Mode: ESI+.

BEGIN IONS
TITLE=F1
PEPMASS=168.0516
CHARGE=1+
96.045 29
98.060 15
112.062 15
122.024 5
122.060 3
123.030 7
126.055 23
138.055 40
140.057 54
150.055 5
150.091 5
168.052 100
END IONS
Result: Ion C5H6N5O2+, likely [M+H]+ of C5H5N5O2; structure open. It comes off at 2.3 min.

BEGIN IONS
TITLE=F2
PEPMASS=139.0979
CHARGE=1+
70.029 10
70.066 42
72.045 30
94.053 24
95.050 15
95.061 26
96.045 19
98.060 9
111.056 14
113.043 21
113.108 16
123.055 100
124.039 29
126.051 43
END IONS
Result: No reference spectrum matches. No confident formula. Small ions: 98.060 C5H8NO+, 96.045 C5H6NO+, 95.050 C6H7O+. It comes off at 2.3 min.

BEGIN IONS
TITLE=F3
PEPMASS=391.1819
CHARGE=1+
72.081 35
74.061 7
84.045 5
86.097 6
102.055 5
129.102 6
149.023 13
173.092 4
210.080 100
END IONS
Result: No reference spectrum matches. No confident formula. Small ions: 129.102 C6H13N2O+, 86.097 C5H12N+. It comes off at 2.3 min.

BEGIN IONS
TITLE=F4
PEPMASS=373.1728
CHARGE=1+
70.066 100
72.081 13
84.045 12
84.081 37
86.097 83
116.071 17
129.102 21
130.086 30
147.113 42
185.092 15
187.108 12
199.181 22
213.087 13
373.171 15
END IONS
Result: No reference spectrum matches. No confident formula. Small ions: 147.113 C6H15N2O2+, 130.086 C6H12NO2+, 129.102 C6H13N2O+, 116.071 C5H10NO2+, 86.097 C5H12N+. Possible markers: 86.097 (leucine or isoleucine immonium). It comes off at 2.2 min.

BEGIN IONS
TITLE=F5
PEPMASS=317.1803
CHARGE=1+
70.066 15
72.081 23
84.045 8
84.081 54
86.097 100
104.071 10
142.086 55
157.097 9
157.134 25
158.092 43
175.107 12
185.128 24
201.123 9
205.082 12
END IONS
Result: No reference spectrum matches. No confident formula. Small ions: 158.092 C6H12N3O2+, 157.134 C8H17N2O+, 157.097 C7H13N2O2+, 142.086 C7H12NO2+, 104.071 C4H10NO2+, 86.097 C5H12N+, 84.081 C5H10N+. Possible markers: 86.097 (leucine or isoleucine immonium), 84.081 (lysine or pipecolate immonium). It comes off at 2.5 min.

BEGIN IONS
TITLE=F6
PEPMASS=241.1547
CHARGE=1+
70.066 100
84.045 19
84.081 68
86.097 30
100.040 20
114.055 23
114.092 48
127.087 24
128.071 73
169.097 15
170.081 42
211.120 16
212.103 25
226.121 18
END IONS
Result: Ion formula probably C12H21N2O3+. It comes off at 2.5 min.
Peaks: 211.120 C11H17NO3+•; 170.081 C8H12NO3+ (loss of C4H9N); 169.097 C8H13N2O2+ (loss of C4H8O); 128.071 C6H10NO2+ (loss of C6H11NO); 127.087 C6H11N2O+ (loss of C6H10O2); 114.092 C6H12NO+ (loss of C6H9NO2); 114.055 C5H8NO2+ (loss of C7H13NO); 100.040 C4H6NO2+ (loss of C8H15NO); 86.097 C5H12N+ (loss of C7H9NO3); 84.081 C5H10N+ (loss of C7H11NO3); 84.045 C4H6NO+ (loss of C8H15NO2); 70.066 C4H8N+ (loss of C8H13NO3)

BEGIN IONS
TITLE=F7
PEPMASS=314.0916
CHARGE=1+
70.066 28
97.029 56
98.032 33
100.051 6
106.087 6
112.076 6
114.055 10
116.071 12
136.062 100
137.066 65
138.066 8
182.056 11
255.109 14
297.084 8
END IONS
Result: [M+H]+ of C11H15N5O4S; a weak lead is 5'-Deoxy-5'-(methylsulfinyl)adenosine, C[S+]([O-])CC1OC(n2cnc3c(N)ncnc32)C(O)C1O or something close to it. Likely class: 5'-deoxyribonucleosides. It comes off at 2.2 min.
Peaks: 255.109 C10H15N4O4+ (loss of CHNS); 182.056 C7H8N3O3+ (loss of C4H8N2OS); 136.062 C5H6N5+ (loss of C6H10O4S); 116.071 C5H10NO2+ (loss of C6H6N4O2S); 114.055 C5H8NO2+; 112.076 C6H10NO+; 106.087 C4H12NO2+; 100.051 C3H6N3O+; 97.029 C5H5O2+; 70.066 C4H8N+
Chance of each structure for C11H15N5O4S [M+H]+: 5'-Deoxy-5'-(methylsulfinyl)adenosine, C[S+]([O-])CC1OC(n2cnc3c(N)ncnc32)C(O)C1O 0.34; other 0.66

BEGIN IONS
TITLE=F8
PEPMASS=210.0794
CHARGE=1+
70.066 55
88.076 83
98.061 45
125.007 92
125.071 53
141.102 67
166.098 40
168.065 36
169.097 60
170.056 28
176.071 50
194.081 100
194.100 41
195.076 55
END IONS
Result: Ion formula probably C7H16NO4S+. This spectrum alone may not be enough to confirm it. Much of the strong signal is not assigned to this ion. It comes off at 2.1 min.

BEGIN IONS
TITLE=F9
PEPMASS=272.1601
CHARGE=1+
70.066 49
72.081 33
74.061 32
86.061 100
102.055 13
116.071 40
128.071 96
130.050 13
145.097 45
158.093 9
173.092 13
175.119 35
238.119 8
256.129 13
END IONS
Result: Ion formula probably C12H22N3O4+. It comes off at 2.2 min.
Peaks: 256.129 C11H18N3O4+ (loss of CH4); 238.119 C11H16N3O3+ (loss of CH6O); 173.092 C7H13N2O3+ (loss of C5H9NO); 158.093 C6H12N3O2+ (loss of C6H10O2); 145.097 C6H13N2O2+ (loss of C6H9NO2); 130.050 C5H8NO3+ (loss of C7H14N2O); 128.071 C6H10NO2+ (loss of C6H12N2O2); 116.071 C5H10NO2+ (loss of C7H12N2O2); 102.055 C4H8NO2+ (loss of C8H14N2O2); 86.061 C4H8NO+ (loss of C8H14N2O3); 74.061 C3H8NO+ (loss of C9H14N2O3); 72.081 C4H10N+; 70.066 C4H8N+

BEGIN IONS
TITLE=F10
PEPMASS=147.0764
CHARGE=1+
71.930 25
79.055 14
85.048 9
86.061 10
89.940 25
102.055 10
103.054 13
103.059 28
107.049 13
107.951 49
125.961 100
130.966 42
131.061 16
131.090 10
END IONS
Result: Ion formula probably C5H11N2O3+. Much of the strong signal is not assigned to this ion. It comes off at 2.4 min.

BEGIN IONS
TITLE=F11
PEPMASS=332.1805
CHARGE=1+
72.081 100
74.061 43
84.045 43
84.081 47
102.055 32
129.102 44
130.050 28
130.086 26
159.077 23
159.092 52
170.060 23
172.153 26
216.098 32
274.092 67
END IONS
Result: Ion formula probably C14H26N3O6+. A better scan would help confirm this. It comes off at 2.3 min.
Peaks: 216.098 C8H14N3O4+ (loss of C6H12O2); 170.060 C11H8NO+ (loss of C3H18N2O5); 159.092 C10H11N2+ (loss of C4H15NO6); 159.077 C6H11N2O3+ (loss of C8H15NO3); 130.086 C6H12NO2+; 130.050 C5H8NO3+; 129.102 C6H13N2O+; 102.055 C4H8NO2+; 84.081 C5H10N+; 84.045 C4H6NO+; 74.061 C3H8NO+; 72.081 C4H10N+
Chance of each structure for C14H25N3O6 [M+H]+: Val-Val-Asp, CC(C)C(N)C(=O)NC(C(=O)NC(CC(=O)O)C(=O)O)C(C)C 0.07; Val-Asp-Val, CC(C)C(N)C(=O)NC(CC(=O)O)C(=O)NC(C(=O)O)C(C)C 0.03; other 0.90

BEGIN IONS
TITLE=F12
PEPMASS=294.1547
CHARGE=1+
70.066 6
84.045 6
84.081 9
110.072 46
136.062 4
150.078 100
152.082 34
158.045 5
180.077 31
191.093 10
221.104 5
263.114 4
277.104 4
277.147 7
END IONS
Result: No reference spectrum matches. No confident formula. Small ions: 152.082 C7H10N3O+, 150.078 C6H8N5+, 110.072 C5H8N3+. Possible markers: 110.072 (histidine immonium). It comes off at 2.5 min.

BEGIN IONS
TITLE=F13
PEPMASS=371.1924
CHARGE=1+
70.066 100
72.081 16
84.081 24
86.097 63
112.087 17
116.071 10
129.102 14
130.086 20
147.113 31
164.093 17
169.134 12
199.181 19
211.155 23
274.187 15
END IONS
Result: Ion formula probably C16H27N4O6+. This spectrum alone may not be enough to confirm it. It comes off at 2.3 min.
Peaks: 211.155 C10H19N4O+ (loss of C6H8O5); 199.181 C11H23N2O+ (loss of C5H4N2O5); 169.134 C9H17N2O+; 147.113 C6H15N2O2+; 130.086 C6H12NO2+; 129.102 C6H13N2O+; 116.071 C5H10NO2+; 112.087 C5H10N3+; 86.097 C5H12N+; 84.081 C5H10N+; 72.081 C4H10N+; 70.066 C4H8N+

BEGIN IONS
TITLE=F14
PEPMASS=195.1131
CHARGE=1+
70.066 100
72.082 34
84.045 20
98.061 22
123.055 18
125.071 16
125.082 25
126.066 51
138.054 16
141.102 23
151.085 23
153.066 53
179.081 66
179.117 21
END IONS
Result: Ion formula probably C10H15N2O2+. A better scan would help confirm this. It comes off at 2.5 min.
Peaks: 153.066 C7H9N2O2+ (loss of C3H6); 141.102 C7H13N2O+ (loss of C3H2O); 138.054 C7H8NO2+ (loss of C3H7N); 125.071 C6H9N2O+ (loss of C4H6O); 123.055 C6H7N2O+ (loss of C4H8O); 98.061 C5H8NO+ (loss of C5H7NO); 84.045 C4H6NO+ (loss of C6H9NO); 72.082 C4H10N+ (loss of C6H5NO2); 70.066 C4H8N+ (loss of C6H7NO2)
Chance of each structure: Butobarbital, CCCCC1(CC)C(=O)NC(=O)NC1=O as [M+H-H2O]+ 0.24; O=C1C2CCCN2C(=O)C2CCCN12 as [M+H]+ 0.04; other 0.72

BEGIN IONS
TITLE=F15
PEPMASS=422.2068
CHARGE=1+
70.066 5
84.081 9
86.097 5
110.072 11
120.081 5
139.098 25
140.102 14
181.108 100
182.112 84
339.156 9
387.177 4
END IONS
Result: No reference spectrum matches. Candidate ion formulas, none certain: C16H32N5O6S+ (72% of fragment height). Small ions: 139.098 C6H11N4+, 110.072 C5H8N3+, 86.097 C5H12N+. It comes off at 2.4 min.

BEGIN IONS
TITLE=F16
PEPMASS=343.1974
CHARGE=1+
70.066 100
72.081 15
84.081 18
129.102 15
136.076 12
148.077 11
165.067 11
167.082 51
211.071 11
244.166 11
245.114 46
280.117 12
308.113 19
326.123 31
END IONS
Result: Ion formula probably C15H27N4O5+. This spectrum alone may not be enough to confirm it. It comes off at 2.3 min.
Peaks: 245.114 C10H17N2O5+ (loss of C5H10N2); 244.166 C11H22N3O3+ (loss of C4H5NO2); 211.071 C9H11N2O4+ (loss of C6H16N2O); 167.082 C8H11N2O2+ (loss of C7H16N2O3); 165.067 C8H9N2O2+ (loss of C7H18N2O3); 136.076 C8H10NO+; 129.102 C6H13N2O+; 84.081 C5H10N+; 72.081 C4H10N+; 70.066 C4H8N+
Chance of each structure for C15H26N4O5 [M+H]+: Leu-Asn-Pro, CC(C)CC(N)C(=O)NC(CC(N)=O)C(=O)N1CCCC1C(=O)O 0.08; Ile-Asn-Pro, CCC(C)C(N)C(=O)NC(CC(N)=O)C(=O)N1CCCC1C(=O)O 0.04; other 0.88

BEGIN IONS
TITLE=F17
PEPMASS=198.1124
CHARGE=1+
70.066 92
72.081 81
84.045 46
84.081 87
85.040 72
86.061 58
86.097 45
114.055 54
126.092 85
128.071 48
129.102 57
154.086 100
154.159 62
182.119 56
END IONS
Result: Ion C10H16NO3+, likely [M+H]+ of C10H15NO3; structure open. It comes off at 2.4 min.
Peaks: 154.086 C8H12NO2+ (loss of C2H4O); 128.071 C6H10NO2+ (loss of C4H6O); 126.092 C7H12NO+ (loss of C3H4O2); 114.055 C5H8NO2+ (loss of C5H8O); 86.097 C5H12N+ (loss of C5H4O3); 86.061 C4H8NO+ (loss of C6H8O2); 84.081 C5H10N+ (loss of C5H6O3); 84.045 C4H6NO+ (loss of C6H10O2); 72.081 C4H10N+ (loss of C6H6O3); 70.066 C4H8N+ (loss of C6H8O3)

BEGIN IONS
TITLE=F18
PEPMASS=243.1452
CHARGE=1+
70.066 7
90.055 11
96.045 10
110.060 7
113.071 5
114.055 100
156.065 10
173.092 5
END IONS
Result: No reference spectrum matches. Candidate ion formulas, none certain: C10H19N4O3+ (86% of fragment height). Top candidate: [M+H]+ of C10H18N4O3. Assuming C10H19N4O3+: peaks explained: 173.092 C7H13N2O3+, 156.065 C7H10NO3+, 114.055 C5H8NO2+, 113.071 C5H9N2O+, 110.060 C6H8NO+, 96.045 C5H6NO+, 90.055 C3H8NO2+, 70.066 C4H8N+. It comes off at 2.3 min.

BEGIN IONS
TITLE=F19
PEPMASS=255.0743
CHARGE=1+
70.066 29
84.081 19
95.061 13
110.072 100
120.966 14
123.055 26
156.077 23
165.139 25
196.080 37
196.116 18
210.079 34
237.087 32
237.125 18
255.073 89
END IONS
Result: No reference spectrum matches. No confident formula. Small ions: 156.077 C6H10N3O2+, 123.055 C6H7N2O+, 110.072 C5H8N3+, 95.061 C5H7N2+, 84.081 C5H10N+. Possible markers: 110.072 (histidine immonium), 84.081 (lysine or pipecolate immonium). It comes off at 2.2 min.

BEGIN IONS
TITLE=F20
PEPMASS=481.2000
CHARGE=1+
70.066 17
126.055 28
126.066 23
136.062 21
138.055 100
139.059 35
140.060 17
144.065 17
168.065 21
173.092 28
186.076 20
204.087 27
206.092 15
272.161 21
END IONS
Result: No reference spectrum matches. No confident formula. Small ions: 173.092 C7H13N2O3+, 168.065 C8H10NO3+, 144.065 C6H10NO3+, 138.055 C7H8NO2+, 136.062 C5H6N5+, 126.066 C5H8N3O+, 126.055 C6H8NO2+. Possible markers: 136.062 (protonated adenine). It comes off at 2.4 min.

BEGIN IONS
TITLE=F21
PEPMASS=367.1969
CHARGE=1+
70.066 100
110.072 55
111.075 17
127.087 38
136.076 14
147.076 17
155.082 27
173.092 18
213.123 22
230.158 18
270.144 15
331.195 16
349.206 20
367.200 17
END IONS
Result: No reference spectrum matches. No confident formula. Small ions: 173.092 C7H13N2O3+, 155.082 C7H11N2O2+, 147.076 C5H11N2O3+, 136.076 C8H10NO+, 127.087 C6H11N2O+, 110.072 C5H8N3+. Possible markers: 110.072 (histidine immonium). It comes off at 2.4 min.

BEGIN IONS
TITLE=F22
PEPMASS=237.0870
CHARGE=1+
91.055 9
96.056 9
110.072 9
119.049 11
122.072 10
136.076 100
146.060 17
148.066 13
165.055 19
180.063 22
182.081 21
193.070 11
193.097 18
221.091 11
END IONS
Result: Ion C11H13N2O4+, likely [M+H]+ of C11H12N2O4; structure open. Likely class: Carboxylic acids and derivatives. It comes off at 2.5 min.
Peaks: 193.097 C10H13N2O2+ (loss of CO2); 182.081 C9H12NO3+ (loss of C2HNO); 165.055 C9H9O3+ (loss of C2H4N2O); 146.060 C9H8NO+ (loss of C2H5NO3); 136.076 C8H10NO+ (loss of C3H3NO3); 119.049 C8H7O+ (loss of C3H6N2O3); 91.055 C7H7+ (loss of C4H6N2O4)

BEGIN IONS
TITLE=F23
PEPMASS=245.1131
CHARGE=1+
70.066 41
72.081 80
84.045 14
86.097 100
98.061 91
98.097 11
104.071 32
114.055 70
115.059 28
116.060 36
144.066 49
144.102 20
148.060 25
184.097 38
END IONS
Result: Ion C10H17N2O5+, likely [M+H]+ of C10H16N2O5; structure open. Likely class: Carboxylic acids and derivatives. It comes off at 2.5 min.
Peaks: 184.097 C9H14NO3+ (loss of CH3NO2); 148.060 C5H10NO4+ (loss of C5H7NO); 144.102 C7H14NO2+ (loss of C3H3NO3); 144.066 C6H10NO3+ (loss of C4H7NO2); 114.055 C5H8NO2+ (loss of C5H9NO3); 104.071 C4H10NO2+ (loss of C6H7NO3); 98.097 C6H12N+ (loss of C4H5NO5); 98.061 C5H8NO+ (loss of C5H9NO4); 86.097 C5H12N+ (loss of C5H5NO5); 84.045 C4H6NO+ (loss of C6H11NO4); 72.081 C4H10N+ (loss of C6H7NO5); 70.066 C4H8N+ (loss of C6H9NO5)

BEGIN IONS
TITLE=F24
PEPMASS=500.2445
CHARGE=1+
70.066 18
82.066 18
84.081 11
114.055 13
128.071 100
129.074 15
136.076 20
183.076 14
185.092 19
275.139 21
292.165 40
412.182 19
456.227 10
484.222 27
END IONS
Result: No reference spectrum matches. No confident formula. Small ions: 136.076 C8H10NO+, 128.071 C6H10NO2+, 114.055 C5H8NO2+, 82.066 C5H8N+. Possible markers: 136.076 (tyrosine immonium). It comes off at 2.3 min.

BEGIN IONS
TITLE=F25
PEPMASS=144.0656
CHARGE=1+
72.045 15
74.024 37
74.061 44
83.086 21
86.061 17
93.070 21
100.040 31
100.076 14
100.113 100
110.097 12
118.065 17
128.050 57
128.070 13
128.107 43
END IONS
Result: The ion is C6H10NO3+. Much of the strong signal is not assigned to this ion. It comes off at 2.2 min.

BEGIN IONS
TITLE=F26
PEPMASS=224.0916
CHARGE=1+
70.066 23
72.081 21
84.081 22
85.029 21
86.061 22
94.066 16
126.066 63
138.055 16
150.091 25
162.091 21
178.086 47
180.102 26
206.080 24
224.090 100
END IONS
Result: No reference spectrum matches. No confident formula. Neutral losses: CO2 to 180.102, CH2O2 to 178.086, C2H2O3 to 150.091. Small ions: 150.091 C9H12NO+, 138.055 C7H8NO2+, 94.066 C6H8N+, 86.061 C4H8NO+. It comes off at 2.1 min.

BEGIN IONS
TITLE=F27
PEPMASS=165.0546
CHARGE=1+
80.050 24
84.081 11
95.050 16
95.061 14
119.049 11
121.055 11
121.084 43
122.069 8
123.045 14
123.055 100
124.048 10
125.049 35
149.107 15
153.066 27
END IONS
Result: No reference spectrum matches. No confident formula. Neutral losses: C2H2O to 123.045, CH2O2 to 119.049. Small ions: 123.055 C6H7N2O+, 123.045 C7H7O2+, 95.061 C5H7N2+, 95.050 C6H7O+. It comes off at 2.2 min.

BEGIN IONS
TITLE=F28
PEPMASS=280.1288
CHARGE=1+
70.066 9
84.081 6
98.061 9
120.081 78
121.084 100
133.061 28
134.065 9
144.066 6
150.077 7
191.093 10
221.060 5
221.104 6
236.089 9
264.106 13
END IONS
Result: [M+H]+ of C13H17N3O4; a weak lead is Phe-Asn, NC(=O)CC(NC(=O)C(N)Cc1ccccc1)C(=O)O or something close to it. Likely class: Carboxylic acids and derivatives. It comes off at 2.3 min.
Peaks: 144.066 C6H10NO3+ (loss of C7H8N2O); 133.061 C4H9N2O3+ (loss of C9H9NO); 120.081 C8H10N+ (loss of C5H8N2O4); 98.061 C5H8NO+ (loss of C8H10N2O3); 84.081 C5H10N+ (loss of C8H8N2O4); 70.066 C4H8N+
Chance of each structure for C13H17N3O4 [M+H]+: Phe-Asn, NC(=O)CC(NC(=O)C(N)Cc1ccccc1)C(=O)O 0.41; other 0.59

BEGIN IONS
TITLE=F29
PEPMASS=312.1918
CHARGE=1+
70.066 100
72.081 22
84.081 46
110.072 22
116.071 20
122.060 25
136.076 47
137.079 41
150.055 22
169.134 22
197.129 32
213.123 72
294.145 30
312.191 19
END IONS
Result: [M+H]+ of C15H25N3O4; a weak lead is Val-pro-pro, CC(C)C(N)C(=O)N1CCCC1C(=O)N1CCCC1C(=O)O or something close to it. Likely class: Polypeptides. It comes off at 2.3 min.
Peaks: 312.191 C15H26N3O4+ precursor; 213.123 C10H17N2O3+ (loss of C5H9NO); 197.129 C10H17N2O2+ (loss of C5H9NO2); 169.134 C9H17N2O+ (loss of C6H9NO3); 150.055 C8H8NO2+ (loss of C7H18N2O2); 136.076 C8H10NO+ (loss of C7H16N2O3); 122.060 C7H8NO+ (loss of C8H18N2O3); 116.071 C5H10NO2+ (loss of C10H16N2O2); 110.072 C5H8N3+; 84.081 C5H10N+; 72.081 C4H10N+; 70.066 C4H8N+
Chance of each structure for C15H25N3O4 [M+H]+: Val-pro-pro, CC(C)C(N)C(=O)N1CCCC1C(=O)N1CCCC1C(=O)O 0.67; other 0.33

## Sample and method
Species: Streptomyces clavuligerus
This injection: strain: ATCC 27064; genotype: wild type
Project: Streptomyces clavuligerus Lab
